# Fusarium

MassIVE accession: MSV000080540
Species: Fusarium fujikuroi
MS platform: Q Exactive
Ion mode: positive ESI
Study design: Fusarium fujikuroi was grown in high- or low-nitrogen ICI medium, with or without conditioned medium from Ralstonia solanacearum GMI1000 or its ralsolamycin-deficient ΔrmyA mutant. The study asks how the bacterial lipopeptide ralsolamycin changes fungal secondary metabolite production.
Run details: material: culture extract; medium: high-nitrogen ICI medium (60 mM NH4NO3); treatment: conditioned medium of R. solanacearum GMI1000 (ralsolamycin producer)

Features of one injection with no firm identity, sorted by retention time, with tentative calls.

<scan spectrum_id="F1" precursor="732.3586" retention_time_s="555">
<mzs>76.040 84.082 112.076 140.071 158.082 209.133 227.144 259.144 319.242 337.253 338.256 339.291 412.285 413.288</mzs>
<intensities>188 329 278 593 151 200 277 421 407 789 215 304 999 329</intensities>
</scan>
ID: Low-mass fragments fit 158.082 C7H12NO3+, 140.071 C7H10NO2+, 112.076 C6H10NO+, 84.082 C5H10N+. No formula scored well. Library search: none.

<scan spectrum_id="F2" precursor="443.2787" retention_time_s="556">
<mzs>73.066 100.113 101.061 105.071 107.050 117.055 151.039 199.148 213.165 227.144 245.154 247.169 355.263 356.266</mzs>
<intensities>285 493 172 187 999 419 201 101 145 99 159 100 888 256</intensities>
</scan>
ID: Low-mass fragments fit 117.055 C5H9O3+, 107.050 C7H7O+, 105.071 C8H9+, 101.061 C5H9O2+, 100.113 C6H14N+. No formula scored well. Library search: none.

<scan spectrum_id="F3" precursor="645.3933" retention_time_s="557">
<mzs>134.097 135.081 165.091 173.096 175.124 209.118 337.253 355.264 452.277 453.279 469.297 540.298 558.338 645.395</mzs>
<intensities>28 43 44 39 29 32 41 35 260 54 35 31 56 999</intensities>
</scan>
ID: Low-mass fragments fit 135.081 C9H11O+, 134.097 C9H12N+. No formula scored well. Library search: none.

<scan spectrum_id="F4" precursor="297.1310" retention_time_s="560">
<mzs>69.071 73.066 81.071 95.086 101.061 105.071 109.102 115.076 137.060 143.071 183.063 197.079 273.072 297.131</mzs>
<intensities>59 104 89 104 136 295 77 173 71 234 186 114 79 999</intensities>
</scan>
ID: Low-mass fragments fit 115.076 C6H11O2+, 109.102 C8H13+, 105.071 C8H9+, 101.061 C5H9O2+, 95.086 C7H11+, 81.071 C6H9+. No formula scored well. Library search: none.

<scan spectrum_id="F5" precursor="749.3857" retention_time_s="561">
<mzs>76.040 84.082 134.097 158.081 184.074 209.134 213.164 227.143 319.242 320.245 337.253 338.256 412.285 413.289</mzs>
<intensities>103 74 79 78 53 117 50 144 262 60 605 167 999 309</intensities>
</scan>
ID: Low-mass fragments fit 134.097 C9H12N+, 84.082 C5H10N+. Ranked ion formulas (unconfirmed): C38H57N2O13+ (score 0.12, explains 93%). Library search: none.

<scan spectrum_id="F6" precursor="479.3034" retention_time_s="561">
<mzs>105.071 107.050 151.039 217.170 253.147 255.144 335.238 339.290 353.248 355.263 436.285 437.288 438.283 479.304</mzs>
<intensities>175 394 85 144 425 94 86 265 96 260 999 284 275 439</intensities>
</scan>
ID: Low-mass fragments fit 107.050 C7H7O+, 105.071 C8H9+. No formula scored well. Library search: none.

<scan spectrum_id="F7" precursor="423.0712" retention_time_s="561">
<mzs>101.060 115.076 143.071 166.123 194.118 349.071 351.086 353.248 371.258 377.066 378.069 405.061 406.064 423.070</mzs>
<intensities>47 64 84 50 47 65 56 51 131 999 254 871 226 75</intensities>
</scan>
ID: C22H15O9+; most likely C22H14O9 as [M+H]+. No structure assigned.

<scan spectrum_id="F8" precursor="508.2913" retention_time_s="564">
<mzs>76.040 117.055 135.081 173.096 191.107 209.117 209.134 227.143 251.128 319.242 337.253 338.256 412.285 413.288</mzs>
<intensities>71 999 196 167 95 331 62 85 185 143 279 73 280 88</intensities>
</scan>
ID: Tentative composition C27H42NO8+. Class: Benzene and substituted derivatives.
